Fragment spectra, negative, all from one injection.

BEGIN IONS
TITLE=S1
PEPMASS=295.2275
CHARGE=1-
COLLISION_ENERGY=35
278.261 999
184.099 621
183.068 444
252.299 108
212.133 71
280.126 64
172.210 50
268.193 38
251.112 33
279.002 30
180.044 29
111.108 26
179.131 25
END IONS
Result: Tentative composition C18H31O3-. Much of the strong signal is not assigned to this ion. Observed at 87.2 min.

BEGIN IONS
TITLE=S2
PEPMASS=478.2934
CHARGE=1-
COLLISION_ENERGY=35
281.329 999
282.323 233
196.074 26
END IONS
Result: Tentative composition C23H45NO7P-. This scan alone may not settle the call. Observed at 86.9 min.

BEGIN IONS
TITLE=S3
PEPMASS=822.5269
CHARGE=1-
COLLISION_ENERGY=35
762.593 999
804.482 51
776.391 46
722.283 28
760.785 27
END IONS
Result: Ion formula C43H78NNaO10P-; adduct and structure open. This ion alone may not settle the call. Much of the strong signal is not assigned to this ion. Observed at 86.8 min.

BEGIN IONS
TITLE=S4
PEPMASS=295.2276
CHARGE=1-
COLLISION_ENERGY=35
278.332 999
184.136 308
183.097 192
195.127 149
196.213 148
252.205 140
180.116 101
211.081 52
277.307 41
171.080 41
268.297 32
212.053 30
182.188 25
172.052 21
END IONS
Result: Tentative composition C18H31O3-. This scan alone may not settle the call. Much of the strong signal is not assigned to this ion. Observed at 87.3 min.

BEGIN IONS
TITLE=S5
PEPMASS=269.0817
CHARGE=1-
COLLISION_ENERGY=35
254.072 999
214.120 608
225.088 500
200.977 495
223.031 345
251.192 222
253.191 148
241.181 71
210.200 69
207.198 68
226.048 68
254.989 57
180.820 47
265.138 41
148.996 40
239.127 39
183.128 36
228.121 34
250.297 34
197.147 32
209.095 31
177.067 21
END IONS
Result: Tentative composition C16H13O4-. This scan alone may not settle the call. Much of the strong signal is not assigned to this ion. Observed at 86.7 min.

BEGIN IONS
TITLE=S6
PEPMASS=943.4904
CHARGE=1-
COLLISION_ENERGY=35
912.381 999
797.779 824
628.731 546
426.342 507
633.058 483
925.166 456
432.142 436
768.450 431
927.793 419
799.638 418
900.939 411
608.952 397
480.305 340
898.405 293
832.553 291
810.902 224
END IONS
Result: Tentative composition C47H75O19-. This scan alone may not settle the call. Much of the strong signal is not assigned to this ion. Observed at 87.4 min.

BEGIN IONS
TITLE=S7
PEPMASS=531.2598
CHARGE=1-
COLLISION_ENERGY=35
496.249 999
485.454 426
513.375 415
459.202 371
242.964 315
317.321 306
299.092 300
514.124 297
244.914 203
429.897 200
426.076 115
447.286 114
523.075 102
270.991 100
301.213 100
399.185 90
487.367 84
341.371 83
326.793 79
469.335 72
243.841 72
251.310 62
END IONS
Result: Tentative composition C29H39O9-. Much of the strong signal is not assigned to this ion. Observed at 87.1 min.

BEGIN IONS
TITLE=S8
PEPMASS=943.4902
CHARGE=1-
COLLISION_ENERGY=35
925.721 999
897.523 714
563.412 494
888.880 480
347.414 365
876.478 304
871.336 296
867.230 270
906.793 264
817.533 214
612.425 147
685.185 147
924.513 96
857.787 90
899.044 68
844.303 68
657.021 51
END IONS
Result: Tentative composition C47H75O19-. This scan alone may not settle the call. Much of the strong signal is not assigned to this ion. Observed at 87.2 min.

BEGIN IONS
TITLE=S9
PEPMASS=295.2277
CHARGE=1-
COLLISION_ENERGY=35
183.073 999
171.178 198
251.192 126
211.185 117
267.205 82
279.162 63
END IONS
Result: Tentative composition C18H31O3-. Much of the strong signal is not assigned to this ion. Observed at 87.0 min.

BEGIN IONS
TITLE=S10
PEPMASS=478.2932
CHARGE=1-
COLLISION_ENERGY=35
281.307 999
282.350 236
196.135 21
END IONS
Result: Tentative composition C23H45NO7P-. This scan alone may not settle the call. Observed at 86.9 min.

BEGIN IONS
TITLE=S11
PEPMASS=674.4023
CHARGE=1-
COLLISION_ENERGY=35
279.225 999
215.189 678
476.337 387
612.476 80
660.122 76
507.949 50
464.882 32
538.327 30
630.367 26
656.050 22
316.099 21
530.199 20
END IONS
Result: Tentative formulas, best first: C34H61NO10P- (60% of fragment height). The first would be C34H62NO10P as [M-H]-. Observed at 86.7 min.

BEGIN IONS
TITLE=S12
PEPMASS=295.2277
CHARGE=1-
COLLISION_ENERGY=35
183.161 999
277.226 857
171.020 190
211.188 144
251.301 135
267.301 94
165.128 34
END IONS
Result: Tentative composition C18H31O3-. Much of the strong signal is not assigned to this ion. Observed at 87.1 min.

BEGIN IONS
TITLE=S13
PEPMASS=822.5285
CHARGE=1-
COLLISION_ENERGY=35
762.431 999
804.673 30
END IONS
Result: Tentative composition C45H77NO10P-. Much of the strong signal is not assigned to this ion. Observed at 86.9 min.

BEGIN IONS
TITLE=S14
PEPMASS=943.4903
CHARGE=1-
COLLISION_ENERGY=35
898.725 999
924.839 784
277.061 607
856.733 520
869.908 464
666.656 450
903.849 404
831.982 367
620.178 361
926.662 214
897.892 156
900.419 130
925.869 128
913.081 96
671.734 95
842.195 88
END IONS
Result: Tentative composition C47H75O19-. This scan alone may not settle the call. Much of the strong signal is not assigned to this ion. Observed at 87.3 min.

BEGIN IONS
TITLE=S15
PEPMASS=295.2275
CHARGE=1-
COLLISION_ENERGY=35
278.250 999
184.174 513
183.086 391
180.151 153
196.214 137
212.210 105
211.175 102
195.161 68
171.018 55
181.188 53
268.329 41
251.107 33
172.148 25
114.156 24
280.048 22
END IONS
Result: Tentative composition C18H31O3-. Much of the strong signal is not assigned to this ion. Observed at 87.3 min.

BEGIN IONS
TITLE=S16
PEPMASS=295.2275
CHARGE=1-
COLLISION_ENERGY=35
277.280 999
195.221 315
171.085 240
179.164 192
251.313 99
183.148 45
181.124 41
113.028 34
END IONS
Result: Tentative composition C18H31O3-. This scan alone may not settle the call. Much of the strong signal is not assigned to this ion. Observed at 87.5 min.

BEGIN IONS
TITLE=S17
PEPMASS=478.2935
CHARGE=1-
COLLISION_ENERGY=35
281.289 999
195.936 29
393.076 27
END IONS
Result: Tentative composition C23H45NO7P-. This scan alone may not settle the call. Observed at 87.0 min.

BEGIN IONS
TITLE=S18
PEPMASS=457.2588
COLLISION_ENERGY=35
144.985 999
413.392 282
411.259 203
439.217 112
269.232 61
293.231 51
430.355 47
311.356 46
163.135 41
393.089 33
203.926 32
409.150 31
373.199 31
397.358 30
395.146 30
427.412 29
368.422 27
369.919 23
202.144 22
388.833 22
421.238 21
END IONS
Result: Tentative formulas, best first: C20H42O9P- (31% of fragment height). Observed at 86.9 min.

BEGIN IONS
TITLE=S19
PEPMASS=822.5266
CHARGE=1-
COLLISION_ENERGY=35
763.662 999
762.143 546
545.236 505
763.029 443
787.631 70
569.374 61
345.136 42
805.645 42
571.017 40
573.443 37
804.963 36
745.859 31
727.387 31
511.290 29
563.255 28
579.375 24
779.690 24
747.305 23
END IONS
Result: Tentative composition C45H77NO10P-. This scan alone may not settle the call. Much of the strong signal is not assigned to this ion. Observed at 86.6 min.

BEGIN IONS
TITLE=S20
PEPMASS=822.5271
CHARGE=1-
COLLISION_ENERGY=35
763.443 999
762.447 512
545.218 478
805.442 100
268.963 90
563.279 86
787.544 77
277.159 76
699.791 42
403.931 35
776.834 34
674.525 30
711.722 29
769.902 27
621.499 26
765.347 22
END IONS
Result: Tentative composition C43H78NNaO10P-. This ion alone may not settle the call. Observed at 87.0 min.

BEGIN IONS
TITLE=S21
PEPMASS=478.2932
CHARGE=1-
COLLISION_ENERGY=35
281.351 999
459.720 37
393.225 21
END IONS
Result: Tentative composition C23H45NO7P-. Much of the strong signal is not assigned to this ion. Observed at 87.1 min.

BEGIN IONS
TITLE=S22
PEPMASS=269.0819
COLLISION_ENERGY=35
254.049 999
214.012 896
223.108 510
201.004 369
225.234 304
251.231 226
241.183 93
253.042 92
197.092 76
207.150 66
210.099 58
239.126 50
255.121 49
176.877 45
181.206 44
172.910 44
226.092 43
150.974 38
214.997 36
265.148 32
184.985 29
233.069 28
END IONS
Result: Tentative composition C16H13O4-. This scan alone may not settle the call. Much of the strong signal is not assigned to this ion. Observed at 86.6 min.

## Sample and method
Listed for the study as a whole: Petroselinum crispum, blank sample
Instrument: LTQ-FT (Thermo Fisher Scientific)
Sample metadata: cultivar: Paramount; tissue: shoot; organism: Petroselinum crispum
Title: LC-MS analysis of parsley
Repository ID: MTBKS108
